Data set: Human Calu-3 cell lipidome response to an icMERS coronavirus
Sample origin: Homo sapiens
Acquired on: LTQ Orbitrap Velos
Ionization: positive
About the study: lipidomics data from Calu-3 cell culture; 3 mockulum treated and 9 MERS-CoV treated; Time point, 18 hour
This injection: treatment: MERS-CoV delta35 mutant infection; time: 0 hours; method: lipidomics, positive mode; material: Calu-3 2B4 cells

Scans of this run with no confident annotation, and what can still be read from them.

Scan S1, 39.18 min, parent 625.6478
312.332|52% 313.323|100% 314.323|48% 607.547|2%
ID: Ion formula probably C40H83N2O2+. The selected precursor is its M+2 isotope peak.

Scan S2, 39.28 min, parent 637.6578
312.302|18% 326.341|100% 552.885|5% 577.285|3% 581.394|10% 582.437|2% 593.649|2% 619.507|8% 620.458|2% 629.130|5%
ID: Formula candidates: C41H85N2O2+, score 0.14. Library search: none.

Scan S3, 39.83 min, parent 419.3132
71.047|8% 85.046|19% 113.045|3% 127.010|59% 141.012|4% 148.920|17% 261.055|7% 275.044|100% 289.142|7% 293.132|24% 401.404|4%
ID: Ion formula probably C26H43O4+. This scan alone may not settle the call. Some main peaks are unassigned, so the spectrum may be mixed.

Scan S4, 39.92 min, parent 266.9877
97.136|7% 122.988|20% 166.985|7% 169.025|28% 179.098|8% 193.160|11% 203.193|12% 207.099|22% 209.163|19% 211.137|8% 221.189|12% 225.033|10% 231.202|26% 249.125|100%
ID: Reads as inorganic or metal-containing ion. This scan alone may not settle the call.

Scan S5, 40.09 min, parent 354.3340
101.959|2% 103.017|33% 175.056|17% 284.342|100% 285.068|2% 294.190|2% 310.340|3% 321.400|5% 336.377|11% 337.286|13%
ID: Ion formula probably C22H44NO2+. This scan alone may not settle the call.

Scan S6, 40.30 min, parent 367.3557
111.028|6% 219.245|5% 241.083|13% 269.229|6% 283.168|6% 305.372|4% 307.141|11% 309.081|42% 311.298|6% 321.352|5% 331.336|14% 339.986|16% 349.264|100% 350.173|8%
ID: Ion formula probably C24H47O2+. This scan alone may not settle the call. Some main peaks are unassigned, so the spectrum may be mixed.

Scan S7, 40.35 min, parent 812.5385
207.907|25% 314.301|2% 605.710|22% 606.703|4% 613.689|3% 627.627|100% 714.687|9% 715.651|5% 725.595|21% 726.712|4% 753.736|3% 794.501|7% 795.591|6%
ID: Ion formula probably C44H79NO10P+. Some main peaks are unassigned, so the spectrum may be mixed.

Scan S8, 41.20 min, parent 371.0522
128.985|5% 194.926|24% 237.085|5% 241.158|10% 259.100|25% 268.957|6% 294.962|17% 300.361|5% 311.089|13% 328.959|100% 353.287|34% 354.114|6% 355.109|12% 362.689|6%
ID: Reads as metal adduct ion. This scan alone may not settle the call.

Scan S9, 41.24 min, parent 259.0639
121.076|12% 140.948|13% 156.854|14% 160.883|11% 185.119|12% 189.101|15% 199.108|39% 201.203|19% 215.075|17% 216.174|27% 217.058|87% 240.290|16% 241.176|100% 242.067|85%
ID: Losses from the precursor: CO2 to 215.075. Small ions: 121.076 C7H9N2+. Formula: undetermined. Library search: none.

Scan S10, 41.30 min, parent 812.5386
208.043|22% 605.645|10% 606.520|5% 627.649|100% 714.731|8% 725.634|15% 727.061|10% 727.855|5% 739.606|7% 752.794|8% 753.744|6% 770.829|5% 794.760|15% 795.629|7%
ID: Ion formula probably C44H79NO10P+. Some main peaks are unassigned, so the spectrum may be mixed.

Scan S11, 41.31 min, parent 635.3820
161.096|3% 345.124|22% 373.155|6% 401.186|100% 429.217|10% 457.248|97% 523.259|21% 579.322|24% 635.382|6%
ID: Losses from the precursor: C4H8 to 579.322. Formula candidates: C39H56O5P+, score 0.43. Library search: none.

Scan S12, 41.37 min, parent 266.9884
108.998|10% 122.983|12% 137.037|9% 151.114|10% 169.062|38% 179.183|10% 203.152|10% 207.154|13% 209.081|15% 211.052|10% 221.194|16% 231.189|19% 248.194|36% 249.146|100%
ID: Reads as inorganic or metal-containing ion. This scan alone may not settle the call.

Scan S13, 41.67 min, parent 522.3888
155.010|3% 350.377|100%(C24H48N+ (loss of C3H9O6P)) 368.387|34%(C24H50NO+ (loss of C3H7O5P)) 448.353|11%(C24H51NO4P+ (loss of C3H6O2)) 504.379|12%(C27H55NO5P+ (loss of H2O)) 522.389|11%(C27H57NO6P+ precursor)
ID: A weak lead: LPE O-22:1, C27H56NO6P, [M+H]+.

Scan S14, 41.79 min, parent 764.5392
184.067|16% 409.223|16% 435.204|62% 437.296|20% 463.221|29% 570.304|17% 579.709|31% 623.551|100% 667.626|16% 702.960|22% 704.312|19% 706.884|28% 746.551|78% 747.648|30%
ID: Ion formula probably C40H79NO10P+. Some main peaks are unassigned, so the spectrum may be mixed.

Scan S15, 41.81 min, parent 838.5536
437.221|8% 509.241|15% 546.467|4%(C38H60NO+) 652.770|6% 653.602|100% 676.055|4% 719.458|4% 753.714|13% 754.566|5% 777.799|6% 778.630|4% 779.731|10% 820.626|18% 821.407|5%
ID: Ion formula probably C46H81NO10P+. Likely class: Glycerophospholipids.

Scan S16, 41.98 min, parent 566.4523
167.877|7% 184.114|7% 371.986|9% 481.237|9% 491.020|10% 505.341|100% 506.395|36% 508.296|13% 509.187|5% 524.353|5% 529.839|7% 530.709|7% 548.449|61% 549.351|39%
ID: Ion formula C30H65NO6P+; adduct and structure open. This scan alone may not settle the call.

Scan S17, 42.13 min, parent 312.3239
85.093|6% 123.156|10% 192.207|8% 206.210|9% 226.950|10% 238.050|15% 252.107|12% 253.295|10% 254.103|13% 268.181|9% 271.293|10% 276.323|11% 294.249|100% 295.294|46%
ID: Ion formula probably C20H42NO+.

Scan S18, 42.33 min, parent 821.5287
293.167|10% 311.377|8% 339.264|100%(C17H40O4P+) 385.311|45%(C26H41O2+) 483.420|8%(C33H55O2+) 557.399|5% 628.055|7% 636.605|7% 649.653|13% 723.695|17% 736.414|7% 761.953|6% 762.711|7% 803.667|40%
ID: Ion formula probably C46H78O10P+.

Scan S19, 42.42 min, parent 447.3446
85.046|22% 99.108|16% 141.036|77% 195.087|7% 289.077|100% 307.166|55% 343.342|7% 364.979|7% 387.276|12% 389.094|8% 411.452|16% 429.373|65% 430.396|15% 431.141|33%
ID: Ion formula probably C28H47O4+. This scan alone may not settle the call. Some main peaks are unassigned, so the spectrum may be mixed.

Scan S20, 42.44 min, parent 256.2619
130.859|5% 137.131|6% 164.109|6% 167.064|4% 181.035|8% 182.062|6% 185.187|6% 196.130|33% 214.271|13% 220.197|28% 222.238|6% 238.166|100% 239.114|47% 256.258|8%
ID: Ion formula probably C16H34NO+. Some main peaks are unassigned, so the spectrum may be mixed.

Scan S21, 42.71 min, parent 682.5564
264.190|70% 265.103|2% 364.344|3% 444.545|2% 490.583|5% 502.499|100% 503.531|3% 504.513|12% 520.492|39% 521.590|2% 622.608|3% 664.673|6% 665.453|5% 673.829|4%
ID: Ion formula C40H76NO7+; adduct and structure open. This scan alone may not settle the call.

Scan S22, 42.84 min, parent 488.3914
99.865|2% 101.935|2% 109.101|17%(C8H13+) 127.111|66%(C8H15O+) 128.876|3% 129.025|3% 132.012|2% 164.919|4% 196.028|2% 237.762|2% 243.910|3% 293.994|2% 327.252|100%(C19H35O4+ (loss of C8H19NO2)) 461.731|3%
ID: Ion formula probably C27H54NO6+.

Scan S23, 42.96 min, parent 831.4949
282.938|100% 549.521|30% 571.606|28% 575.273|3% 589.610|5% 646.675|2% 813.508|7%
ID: Ion formula C41H77NaO13P+; adduct and structure open. This scan alone may not settle the call. Some main peaks are unassigned, so the spectrum may be mixed.

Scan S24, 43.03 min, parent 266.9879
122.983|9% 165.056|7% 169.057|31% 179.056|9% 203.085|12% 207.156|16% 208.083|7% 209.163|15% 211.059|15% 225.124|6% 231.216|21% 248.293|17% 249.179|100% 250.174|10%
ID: Reads as inorganic or metal-containing ion. This scan alone may not settle the call.

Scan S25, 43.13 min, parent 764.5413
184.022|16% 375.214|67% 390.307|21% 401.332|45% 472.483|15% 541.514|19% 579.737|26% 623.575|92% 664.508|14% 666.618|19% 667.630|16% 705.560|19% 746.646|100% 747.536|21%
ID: Ion formula probably C40H79NO10P+. This scan alone may not settle the call.

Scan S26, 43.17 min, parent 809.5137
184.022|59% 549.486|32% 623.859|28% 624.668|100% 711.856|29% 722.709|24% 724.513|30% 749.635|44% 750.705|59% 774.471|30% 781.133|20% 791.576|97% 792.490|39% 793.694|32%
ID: Ion formula probably C41H78O13P+. Another ion of the same compound would help confirm this. Some main peaks are unassigned, so the spectrum may be mixed.

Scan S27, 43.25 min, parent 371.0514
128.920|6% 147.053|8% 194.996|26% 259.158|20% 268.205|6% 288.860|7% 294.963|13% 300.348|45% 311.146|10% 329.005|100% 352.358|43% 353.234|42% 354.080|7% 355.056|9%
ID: Reads as metal adduct ion. This scan alone may not settle the call.

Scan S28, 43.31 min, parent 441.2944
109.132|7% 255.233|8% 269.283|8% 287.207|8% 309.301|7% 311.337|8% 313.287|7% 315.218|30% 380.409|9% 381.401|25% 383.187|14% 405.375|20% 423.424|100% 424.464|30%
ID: Ion formula probably C26H42NaO4+. Another ion of the same compound would help confirm this.

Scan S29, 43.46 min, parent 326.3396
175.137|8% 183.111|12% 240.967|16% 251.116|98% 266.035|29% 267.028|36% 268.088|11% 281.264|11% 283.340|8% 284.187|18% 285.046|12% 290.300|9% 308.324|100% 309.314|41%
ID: Ion formula probably C21H44NO+.
